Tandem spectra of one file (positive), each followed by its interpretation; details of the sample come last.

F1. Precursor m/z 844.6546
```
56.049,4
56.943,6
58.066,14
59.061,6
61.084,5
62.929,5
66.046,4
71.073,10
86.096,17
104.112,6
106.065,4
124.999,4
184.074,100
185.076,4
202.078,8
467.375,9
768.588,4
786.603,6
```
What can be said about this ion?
Fragments with one fitting formula: 86.096 C5H12N+, 59.061 C2H7N2+.

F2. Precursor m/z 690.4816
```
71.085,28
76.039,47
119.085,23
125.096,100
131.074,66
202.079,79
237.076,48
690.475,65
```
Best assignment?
Fragments with one fitting formula: 125.096 C8H13O+, 119.085 C9H11+, 76.039 C2H6NO2+, 71.085 C5H11+.

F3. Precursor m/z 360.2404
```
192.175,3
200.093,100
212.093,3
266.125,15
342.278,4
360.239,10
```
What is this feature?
Unassigned.

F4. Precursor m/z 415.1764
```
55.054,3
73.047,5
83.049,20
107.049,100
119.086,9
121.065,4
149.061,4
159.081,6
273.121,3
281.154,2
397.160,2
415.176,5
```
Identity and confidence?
Tentative formulas, best first: C23H27O7+ (score 0.82, explains 74%). If right, neutral C23H26O7, [M+H]+. Assuming C23H27O7+: fragments: 119.086 C9H11+, 107.049 C7H7O+, 83.049 C5H7O+.

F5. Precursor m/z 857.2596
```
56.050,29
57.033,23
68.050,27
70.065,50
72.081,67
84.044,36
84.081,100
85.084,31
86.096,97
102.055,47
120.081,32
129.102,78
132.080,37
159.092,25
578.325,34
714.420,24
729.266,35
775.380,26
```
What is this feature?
Fragments with one fitting formula: 129.102 C6H13N2O+, 120.081 C8H10N+, 102.055 C4H8NO2+, 86.096 C5H12N+, 84.081 C5H10N+, 84.044 C4H6NO+, 72.081 C4H10N+, 70.065 C4H8N+.

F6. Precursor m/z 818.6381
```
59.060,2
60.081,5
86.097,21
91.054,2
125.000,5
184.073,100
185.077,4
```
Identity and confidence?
Fragments with one fitting formula: 86.097 C5H12N+, 60.081 C3H10N+.

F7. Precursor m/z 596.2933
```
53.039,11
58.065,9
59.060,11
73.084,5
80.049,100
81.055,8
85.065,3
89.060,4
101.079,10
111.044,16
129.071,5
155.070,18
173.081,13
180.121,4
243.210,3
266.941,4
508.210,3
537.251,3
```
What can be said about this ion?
Fragments with one fitting formula: 155.070 C8H11O3+, 111.044 C6H7O2+, 80.049 C5H6N+, 59.060 C2H7N2+, 58.065 C3H8N+, 53.039 C4H5+.

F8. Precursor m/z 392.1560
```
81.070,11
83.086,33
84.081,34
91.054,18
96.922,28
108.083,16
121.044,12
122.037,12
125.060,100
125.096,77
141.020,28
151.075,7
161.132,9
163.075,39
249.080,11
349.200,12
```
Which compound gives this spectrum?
Tentative formulas, best first: C16H26NO10+ (score 0.82, explains 68%). Assuming C16H26NO10+: fragments: 163.075 C10H11O2+, 125.096 C8H13O+, 125.060 C7H9O2+, 91.054 C7H7+, 83.086 C6H11+, 81.070 C6H9+.

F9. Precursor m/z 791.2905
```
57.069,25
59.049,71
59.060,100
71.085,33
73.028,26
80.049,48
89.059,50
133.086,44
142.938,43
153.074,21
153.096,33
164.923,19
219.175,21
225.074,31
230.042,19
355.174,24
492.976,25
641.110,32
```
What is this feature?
Fragments with one fitting formula: 89.059 C4H9O2+, 80.049 C5H6N+, 73.028 C3H5O2+, 71.085 C5H11+, 59.060 C2H7N2+, 59.049 C3H7O+, 57.069 C4H9+.

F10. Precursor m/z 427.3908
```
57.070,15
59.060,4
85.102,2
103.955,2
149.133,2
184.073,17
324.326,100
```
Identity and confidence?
Assigned ions: 324.326 C21H42NO+, 57.070 C4H9+. Tentatively carboxymethyl-dimethyl-[3-(octadecanoylamino)propyl]azanium, CCCCCCCCCCCCCCCCCC(=O)NCCC[N+](C)(C)CC(=O)[O-] or a related isomer (C25H50N2O3, [M+H]+). Likely class: Carboxylic acids and derivatives. Confidence 0.52.
Ranked candidates for C25H50N2O3 [M+H]+: 52% carboxymethyl-dimethyl-[3-(octadecanoylamino)propyl]azanium, CCCCCCCCCCCCCCCCCC(=O)NCCC[N+](C)(C)CC(=O)[O-] | 3% CC(C)CCCCCCCCCCCCCCC(=O)NCCC[N+](C)(C)CC(=O)[O-] | 45% not listed

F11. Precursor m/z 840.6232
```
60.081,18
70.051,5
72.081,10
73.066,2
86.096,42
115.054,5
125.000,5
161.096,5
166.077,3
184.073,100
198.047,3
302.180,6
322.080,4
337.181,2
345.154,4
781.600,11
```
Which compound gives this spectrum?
Fragments with one fitting formula: 115.054 C9H7+, 86.096 C5H12N+, 72.081 C4H10N+, 60.081 C3H10N+.

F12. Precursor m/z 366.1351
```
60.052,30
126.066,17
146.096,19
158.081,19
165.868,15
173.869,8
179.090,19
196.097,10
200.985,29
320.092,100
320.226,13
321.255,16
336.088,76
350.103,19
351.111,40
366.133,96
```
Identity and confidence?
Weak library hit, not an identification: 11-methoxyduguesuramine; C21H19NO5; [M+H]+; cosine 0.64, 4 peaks. Precursor loses C2H6O to 320.092. Fragments with one fitting formula: 158.081 C7H12NO3+, 146.096 C10H12N+, 126.066 C5H8N3O+.

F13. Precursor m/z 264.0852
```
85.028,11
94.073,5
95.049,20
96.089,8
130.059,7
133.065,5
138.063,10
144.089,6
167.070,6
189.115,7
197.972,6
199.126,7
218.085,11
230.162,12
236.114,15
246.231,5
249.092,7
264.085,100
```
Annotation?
Fragments with one fitting formula: 95.049 C6H7O+, 85.028 C4H5O2+.

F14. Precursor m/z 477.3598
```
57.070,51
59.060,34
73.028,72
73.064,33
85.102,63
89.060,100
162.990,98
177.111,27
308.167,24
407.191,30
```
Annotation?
Fragments with one fitting formula: 89.060 C4H9O2+, 73.028 C3H5O2+, 59.060 C2H7N2+, 57.070 C4H9+.

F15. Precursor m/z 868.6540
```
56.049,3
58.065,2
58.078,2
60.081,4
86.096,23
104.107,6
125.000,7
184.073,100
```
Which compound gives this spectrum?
Fragments with one fitting formula: 104.107 C5H14NO+, 86.096 C5H12N+.

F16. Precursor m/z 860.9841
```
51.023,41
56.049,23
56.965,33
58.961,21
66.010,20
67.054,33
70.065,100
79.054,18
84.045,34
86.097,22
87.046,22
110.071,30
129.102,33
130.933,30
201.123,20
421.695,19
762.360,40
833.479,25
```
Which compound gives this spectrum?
Fragments with one fitting formula: 110.071 C5H8N3+, 86.097 C5H12N+, 84.045 C4H6NO+, 79.054 C6H7+, 70.065 C4H8N+, 67.054 C5H7+, 56.049 C3H6N+, 51.023 C4H3+.

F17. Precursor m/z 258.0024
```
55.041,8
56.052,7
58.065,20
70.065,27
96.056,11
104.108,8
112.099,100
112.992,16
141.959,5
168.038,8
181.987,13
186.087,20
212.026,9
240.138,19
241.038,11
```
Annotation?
Unassigned.

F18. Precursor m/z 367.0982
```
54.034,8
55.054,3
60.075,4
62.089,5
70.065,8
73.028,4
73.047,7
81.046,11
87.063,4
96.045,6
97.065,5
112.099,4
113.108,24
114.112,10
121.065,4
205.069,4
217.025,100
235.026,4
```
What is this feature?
Fragments with one fitting formula: 113.108 C6H13N2+, 96.045 C5H6NO+, 70.065 C4H8N+, 54.034 C3H4N+.

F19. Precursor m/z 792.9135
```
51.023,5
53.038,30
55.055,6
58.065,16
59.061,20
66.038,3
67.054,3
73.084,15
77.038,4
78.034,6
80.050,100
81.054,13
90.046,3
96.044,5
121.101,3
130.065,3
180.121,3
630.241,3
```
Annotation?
Fragments with one fitting formula: 96.044 C5H6NO+, 80.050 C5H6N+, 78.034 C5H4N+, 59.061 C2H7N2+, 58.065 C3H8N+, 55.055 C4H7+, 53.038 C4H5+, 51.023 C4H3+.

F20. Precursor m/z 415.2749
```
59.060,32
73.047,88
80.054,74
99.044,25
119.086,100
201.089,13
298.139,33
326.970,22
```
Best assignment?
Fragments with one fitting formula: 119.086 C9H11+, 59.060 C2H7N2+.

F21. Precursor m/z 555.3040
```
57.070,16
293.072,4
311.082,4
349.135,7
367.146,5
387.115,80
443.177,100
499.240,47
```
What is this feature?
Fragment formulas: 499.240 C32H36O3P+, 443.177 C28H28O3P+, 387.115 C24H20O3P+, 367.146 C22H24O3P+, 311.082 C18H16O3P+, 57.070 C4H9+. C36H44O3P+; most likely C36H43O3P as [M+H]+. No structure assigned. Confidence 0.85.

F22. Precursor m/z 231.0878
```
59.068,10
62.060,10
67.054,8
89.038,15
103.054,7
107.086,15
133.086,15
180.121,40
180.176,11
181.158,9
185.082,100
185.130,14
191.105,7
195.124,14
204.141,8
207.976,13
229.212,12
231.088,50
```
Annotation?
Best ion formula, uncertain: C11H11N4O2+. This spectrum alone may not be enough to confirm it. Confidence 0.62.
Ranked candidates for C11H10N4O2 [M+H]+: 32% Hydralazine pyruvate hydrazone, CC(=NNc1nncc2ccccc12)C(=O)O | 68% not listed

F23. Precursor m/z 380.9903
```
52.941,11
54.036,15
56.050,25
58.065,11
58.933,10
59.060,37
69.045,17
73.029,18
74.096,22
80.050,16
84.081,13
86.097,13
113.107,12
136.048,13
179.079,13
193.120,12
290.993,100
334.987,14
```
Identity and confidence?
Tentative formulas, best first: C15H14BrN2O3S+ (score 0.42, explains 66%). Fragments with one fitting formula: 86.097 C5H12N+, 84.081 C5H10N+, 80.050 C5H6N+, 74.096 C4H12N+, 73.029 C3H5O2+, 69.045 C3H5N2+, 59.060 C2H7N2+, 56.050 C3H6N+.

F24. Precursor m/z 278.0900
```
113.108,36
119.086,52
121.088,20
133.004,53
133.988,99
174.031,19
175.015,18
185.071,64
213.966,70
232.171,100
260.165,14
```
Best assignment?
Fragments with one fitting formula: 119.086 C9H11+, 113.108 C6H13N2+.

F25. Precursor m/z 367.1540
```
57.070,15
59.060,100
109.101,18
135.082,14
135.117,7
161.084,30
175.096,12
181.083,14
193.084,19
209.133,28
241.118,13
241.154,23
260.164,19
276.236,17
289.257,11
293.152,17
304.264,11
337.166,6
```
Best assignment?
Precursor loses C2H2O3 to 293.152. Fragments with one fitting formula: 135.117 C10H15+, 109.101 C8H13+, 59.060 C2H7N2+, 57.070 C4H9+.
